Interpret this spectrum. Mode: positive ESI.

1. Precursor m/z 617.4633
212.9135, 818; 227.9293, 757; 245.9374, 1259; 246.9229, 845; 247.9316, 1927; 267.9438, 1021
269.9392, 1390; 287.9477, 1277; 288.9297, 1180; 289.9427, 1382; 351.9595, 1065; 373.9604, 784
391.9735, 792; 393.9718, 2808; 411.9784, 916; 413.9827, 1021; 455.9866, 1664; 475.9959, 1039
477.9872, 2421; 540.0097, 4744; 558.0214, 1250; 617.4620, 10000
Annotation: Ion formula probably C32H66NaO9+. Another ion of the same compound would help confirm this. Some main peaks are unassigned, so the spectrum may be mixed. Observed at 7.7 min.
